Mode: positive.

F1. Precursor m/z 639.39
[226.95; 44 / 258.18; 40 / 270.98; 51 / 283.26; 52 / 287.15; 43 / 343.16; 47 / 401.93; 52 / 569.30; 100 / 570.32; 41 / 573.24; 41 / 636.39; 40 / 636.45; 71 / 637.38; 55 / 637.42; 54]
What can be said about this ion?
Ion formula probably C36H56NaO8+. Eluted at 664 s.

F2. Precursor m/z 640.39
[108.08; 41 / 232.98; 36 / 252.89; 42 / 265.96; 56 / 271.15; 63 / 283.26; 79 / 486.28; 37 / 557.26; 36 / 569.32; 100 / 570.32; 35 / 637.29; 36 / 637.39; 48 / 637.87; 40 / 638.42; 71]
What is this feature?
Ion formula probably C36H56NaO8+. What was isolated is the M+1 isotope of that ion. Eluted at 669 s.

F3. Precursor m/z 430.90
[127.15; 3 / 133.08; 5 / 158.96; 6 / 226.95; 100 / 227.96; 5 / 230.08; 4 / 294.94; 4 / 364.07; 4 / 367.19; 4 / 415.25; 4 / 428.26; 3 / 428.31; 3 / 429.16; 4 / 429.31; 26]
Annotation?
Reads as inorganic or metal-containing ion. This scan alone may not settle the call. Eluted at 685 s.

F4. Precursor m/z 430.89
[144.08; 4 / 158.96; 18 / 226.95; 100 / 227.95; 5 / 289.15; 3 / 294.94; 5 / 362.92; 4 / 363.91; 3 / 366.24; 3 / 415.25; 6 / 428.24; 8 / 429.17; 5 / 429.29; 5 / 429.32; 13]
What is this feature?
Reads as inorganic or metal-containing ion. Eluted at 716 s.

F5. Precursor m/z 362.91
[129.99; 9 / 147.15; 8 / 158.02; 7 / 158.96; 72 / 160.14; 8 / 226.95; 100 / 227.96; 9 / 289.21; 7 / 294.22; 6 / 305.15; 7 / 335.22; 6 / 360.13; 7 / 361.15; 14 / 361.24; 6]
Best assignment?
Reads as inorganic or metal-containing ion. Eluted at 719 s.

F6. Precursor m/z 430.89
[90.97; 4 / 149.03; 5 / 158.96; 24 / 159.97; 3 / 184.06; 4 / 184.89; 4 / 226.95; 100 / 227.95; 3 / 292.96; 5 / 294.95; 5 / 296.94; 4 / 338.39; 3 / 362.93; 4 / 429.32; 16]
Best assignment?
Reads as inorganic or metal-containing ion. Eluted at 747 s.

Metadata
Organism: Cyanobacteria
Acquired on: maXis
Preparation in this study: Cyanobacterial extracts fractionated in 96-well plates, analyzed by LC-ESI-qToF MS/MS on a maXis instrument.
Run details: method: LC-ESI-qToF MS/MS, maXis
Data set: Cyanobacteria
